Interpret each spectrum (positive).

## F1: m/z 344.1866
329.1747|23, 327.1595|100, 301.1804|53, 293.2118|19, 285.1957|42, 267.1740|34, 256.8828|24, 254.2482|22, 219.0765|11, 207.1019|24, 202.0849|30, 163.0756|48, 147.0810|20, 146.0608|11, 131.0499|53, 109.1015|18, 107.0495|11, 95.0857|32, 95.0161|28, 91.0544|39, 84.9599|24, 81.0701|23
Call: Best ion formula, uncertain: C20H26NO4+. (p = 0.86). Eluted at 273 s.
Fragment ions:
327.1595 C20H23O4+ (loss of NH3)
301.1804 C19H25O3+ (loss of HNCO)
267.1740 C19H23O+ (loss of CH3NO3)
207.1019 C12H15O3+ (loss of C8H11NO)
163.0756 C10H11O2+ (loss of C10H15NO2)
147.0810 C10H11O+ (loss of C10H15NO3)
146.0608 C9H8NO+ (loss of C11H18O3)
131.0499 C9H7O+
109.1015 C8H13+
107.0495 C7H7O+
95.0857 C7H11+
91.0544 C7H7+
81.0701 C6H9+

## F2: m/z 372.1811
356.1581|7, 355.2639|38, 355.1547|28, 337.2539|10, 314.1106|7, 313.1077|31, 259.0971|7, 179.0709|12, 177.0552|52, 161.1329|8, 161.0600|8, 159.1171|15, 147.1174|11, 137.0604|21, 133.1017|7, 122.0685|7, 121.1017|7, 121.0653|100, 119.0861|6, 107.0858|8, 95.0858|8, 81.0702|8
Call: Best ion formula, uncertain: C21H26NO5+. (p = 0.89). Eluted at 277 s.
Fragment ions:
355.1547 C21H23O5+ (loss of NH3)
313.1077 C18H17O5+ (loss of C3H9N)
259.0971 C15H15O4+ (loss of C6H11NO)
179.0709 C10H11O3+ (loss of C11H15NO2)
177.0552 C10H9O3+ (loss of C11H17NO2)
161.1329 C12H17+
161.0600 C10H9O2+
159.1171 C12H15+
147.1174 C11H15+
137.0604 C8H9O2+
133.1017 C10H13+
121.1017 C9H13+
121.0653 C8H9O+
119.0861 C9H11+
107.0858 C8H11+
95.0858 C7H11+
81.0702 C6H9+

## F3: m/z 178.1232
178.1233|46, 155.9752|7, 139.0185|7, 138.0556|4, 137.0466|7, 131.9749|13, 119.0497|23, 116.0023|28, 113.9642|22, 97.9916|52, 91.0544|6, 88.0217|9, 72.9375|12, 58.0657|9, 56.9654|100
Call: Best ion formula, uncertain: C11H16NO+. The call may need more than this one scan. Some main peaks are unassigned, so the spectrum may be mixed. Eluted at 277 s.

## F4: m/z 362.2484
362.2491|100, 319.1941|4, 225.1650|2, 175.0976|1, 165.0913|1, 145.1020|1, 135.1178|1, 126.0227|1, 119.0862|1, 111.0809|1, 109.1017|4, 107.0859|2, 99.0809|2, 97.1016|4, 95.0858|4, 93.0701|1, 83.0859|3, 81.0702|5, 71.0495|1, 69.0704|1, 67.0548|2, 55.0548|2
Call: Best ion formula, uncertain: C25H32NO+. (p = 0.77). Eluted at 279 s.
Possible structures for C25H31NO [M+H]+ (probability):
Cc1ccc2c(oc3ccccc32)c1N1C(C)C(C)(C)CC12CCCCC2: 0.10
none of these: 0.90
Fragment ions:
362.2491 C25H32NO+ (precursor)
319.1941 C22H25NO+•
225.1650 C17H21+ (loss of C8H11NO)
145.1020 C11H13+
135.1178 C10H15+
119.0862 C9H11+
111.0809 C7H11O+
109.1017 C8H13+
107.0859 C8H11+
99.0809 C6H11O+
97.1016 C7H13+
95.0858 C7H11+
93.0701 C7H9+
83.0859 C6H11+
81.0702 C6H9+
71.0495 C4H7O+
69.0704 C5H9+
67.0548 C5H7+
55.0548 C4H7+

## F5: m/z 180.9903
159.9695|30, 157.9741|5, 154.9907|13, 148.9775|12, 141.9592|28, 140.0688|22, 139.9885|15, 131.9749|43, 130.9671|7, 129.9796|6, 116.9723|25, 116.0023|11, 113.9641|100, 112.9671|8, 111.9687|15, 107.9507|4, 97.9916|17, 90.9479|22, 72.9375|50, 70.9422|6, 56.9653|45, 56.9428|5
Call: Reads as inorganic or metal-containing ion. (p = 0.80). Eluted at 281 s.

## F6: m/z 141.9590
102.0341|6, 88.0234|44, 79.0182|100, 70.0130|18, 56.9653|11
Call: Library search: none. No confident formula. Eluted at 288 s.

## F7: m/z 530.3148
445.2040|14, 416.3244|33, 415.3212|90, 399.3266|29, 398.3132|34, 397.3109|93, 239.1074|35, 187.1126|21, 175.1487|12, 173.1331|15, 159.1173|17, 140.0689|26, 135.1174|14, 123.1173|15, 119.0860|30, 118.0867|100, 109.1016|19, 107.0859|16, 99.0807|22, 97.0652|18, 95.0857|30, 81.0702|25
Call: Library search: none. No confident formula. Small ions: 173.1331 C13H17+, 159.1173 C12H15+, 135.1174 C10H15+, 123.1173 C9H15+, 119.0860 C9H11+, 118.0867 C5H12NO2+, 109.1016 C8H13+, 107.0859 C8H11+, 99.0807 C6H11O+, 97.0652 C6H9O+, 95.0857 C7H11+, 81.0702 C6H9+. Eluted at 288 s.

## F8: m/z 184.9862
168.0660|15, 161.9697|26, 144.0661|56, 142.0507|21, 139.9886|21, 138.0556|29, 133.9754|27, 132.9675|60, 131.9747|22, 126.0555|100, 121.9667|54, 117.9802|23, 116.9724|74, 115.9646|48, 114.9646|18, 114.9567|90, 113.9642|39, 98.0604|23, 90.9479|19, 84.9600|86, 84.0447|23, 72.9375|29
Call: Reads as inorganic or metal-containing ion. (p = 0.65). Eluted at 292 s.

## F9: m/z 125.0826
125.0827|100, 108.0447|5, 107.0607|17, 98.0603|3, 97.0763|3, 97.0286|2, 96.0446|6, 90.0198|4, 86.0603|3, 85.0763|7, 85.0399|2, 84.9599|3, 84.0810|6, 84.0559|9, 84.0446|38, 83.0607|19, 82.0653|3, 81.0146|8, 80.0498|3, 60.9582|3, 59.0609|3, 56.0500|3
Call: Best ion formula, uncertain: C5H9N4+. The call may need more than this one scan. Eluted at 293 s.

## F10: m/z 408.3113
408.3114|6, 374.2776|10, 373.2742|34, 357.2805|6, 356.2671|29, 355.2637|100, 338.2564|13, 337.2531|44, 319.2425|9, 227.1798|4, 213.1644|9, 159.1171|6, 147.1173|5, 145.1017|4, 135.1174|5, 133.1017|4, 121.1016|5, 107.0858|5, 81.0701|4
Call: [M+NH4]+ of C24H38O4; a weak lead is 7alpha-hydroxy-3-oxo-5beta-cholan-24-oate, CC(CCC(=O)O)C1CCC2C3C(O)CC4CC(=O)CCC4(C)C3CCC12C or something close to it. (p = 0.68). Eluted at 298 s.
Possible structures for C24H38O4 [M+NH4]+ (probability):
Apocholic acid, CC(CCC(=O)O)C1CCC2=C3CCC4CC(O)CCC4(C)C3CC(O)C21C: 0.30
7alpha-hydroxy-3-oxo-5beta-cholan-24-oate, CC(CCC(=O)O)C1CCC2C3C(O)CC4CC(=O)CCC4(C)C3CCC12C: 0.12
none of these: 0.58
Fragment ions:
408.3114 C24H42NO4+ (precursor)
373.2742 C24H37O3+ (loss of H2O + NH3)
355.2637 C24H35O2+ (loss of 2 H2O + NH3)
337.2531 C24H33O+ (loss of H9NO3)
319.2425 C24H31+ (loss of H11NO4)
213.1644 C16H21+ (loss of C8H21NO4)
159.1171 C12H15+
147.1173 C11H15+
145.1017 C11H13+
135.1174 C10H15+
133.1017 C10H13+
121.1016 C9H13+
107.0858 C8H11+
81.0701 C6H9+

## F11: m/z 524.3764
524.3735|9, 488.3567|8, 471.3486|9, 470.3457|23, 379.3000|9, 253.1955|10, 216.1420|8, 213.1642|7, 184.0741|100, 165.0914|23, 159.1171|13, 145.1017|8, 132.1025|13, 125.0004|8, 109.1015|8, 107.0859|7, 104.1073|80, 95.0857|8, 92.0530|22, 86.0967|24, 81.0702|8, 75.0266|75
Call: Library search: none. Candidate ion formulas, none certain: C30H54NO4S+ (score 0.34, explains 93%). Precursor loses 3 H2O to 470.3457. Small ions: 159.1171 C12H15+, 145.1017 C11H13+, 132.1025 C6H14NO2+, 109.1015 C8H13+, 107.0859 C8H11+, 104.1073 C5H14NO+, 95.0857 C7H11+, 86.0967 C5H12N+, 81.0702 C6H9+. Often a marker: 104.1073 (choline); isomers are possible. Eluted at 298 s.

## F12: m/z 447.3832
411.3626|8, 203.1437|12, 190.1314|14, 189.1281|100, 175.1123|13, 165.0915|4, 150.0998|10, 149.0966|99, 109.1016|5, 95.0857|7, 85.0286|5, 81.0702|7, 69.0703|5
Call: Likely formula C29H50O3 ([M+H]+, ion C29H51O3+). (p = 0.83). Eluted at 308 s.
Possible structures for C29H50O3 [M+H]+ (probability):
Tocopherylquinone, CC1=C(C)C(=O)C(CCC(C)(O)CCCC(C)CCCC(C)CCCC(C)C)=C(C)C1=O: 0.30
Cc1c(C)c2c(c(C)c1O)CCC(C)(CCCC(C)CCCC(C)CCCC(C)(C)O)O2: 0.08
Cc1c(C)c2c(c(C)c1O)CCC(C)(CCCC(C)CCCC(C)CCC(O)C(C)C)O2: 0.03
Cc1cc(C)c2c(c1C)OC(C)(CCCC(C)CCCC(C)(O)CCCC(C)(C)O)CC2 (in silico): 0.03
none of these: 0.56
Fragment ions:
411.3626 C29H47O+ (loss of 2 H2O)
203.1437 C14H19O+
189.1281 C13H17O+
175.1123 C12H15O+
165.0915 C10H13O2+
149.0966 C10H13O+
109.1016 C8H13+
95.0857 C7H11+
85.0286 C4H5O2+
81.0702 C6H9+
69.0703 C5H9+

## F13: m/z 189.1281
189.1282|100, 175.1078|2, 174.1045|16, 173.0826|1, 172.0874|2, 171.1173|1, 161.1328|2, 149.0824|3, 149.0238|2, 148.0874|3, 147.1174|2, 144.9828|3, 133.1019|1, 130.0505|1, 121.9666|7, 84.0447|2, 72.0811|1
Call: Likely formula C13H16O ([M+H]+, ion C13H17O+). Eluted at 309 s.

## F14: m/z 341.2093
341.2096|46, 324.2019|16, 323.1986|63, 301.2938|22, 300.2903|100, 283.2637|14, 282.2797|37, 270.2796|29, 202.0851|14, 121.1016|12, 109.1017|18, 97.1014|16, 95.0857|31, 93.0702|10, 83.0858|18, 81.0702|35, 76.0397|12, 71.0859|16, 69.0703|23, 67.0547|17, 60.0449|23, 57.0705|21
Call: Best ion formula, uncertain: C20H30NaO3+. This scan alone may not settle the call. Eluted at 310 s.

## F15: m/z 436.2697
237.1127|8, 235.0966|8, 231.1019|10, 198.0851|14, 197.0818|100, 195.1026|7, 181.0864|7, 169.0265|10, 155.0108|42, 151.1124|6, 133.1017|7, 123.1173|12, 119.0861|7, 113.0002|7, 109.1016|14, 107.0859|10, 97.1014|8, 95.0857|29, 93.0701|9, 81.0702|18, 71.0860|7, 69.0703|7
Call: Likely formula C24H34O6 ([M+NH4]+, ion C24H38NO6+). (p = 0.75). Eluted at 318 s.
Fragment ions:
237.1127 C13H17O4+ (loss of C11H21NO2)
235.0966 C13H15O4+
231.1019 C14H15O3+
197.0818 C10H13O4+
195.1026 C11H15O3+
181.0864 C10H13O3+
151.1124 C10H15O+
133.1017 C10H13+
123.1173 C9H15+
119.0861 C9H11+
109.1016 C8H13+
107.0859 C8H11+
97.1014 C7H13+
95.0857 C7H11+
93.0701 C7H9+
81.0702 C6H9+
71.0860 C5H11+
69.0703 C5H9+

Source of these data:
Species: Mus musculus
Mass spectrometer: Q-Exactive
Material: feces
Dataset: assorted dataset
MassIVE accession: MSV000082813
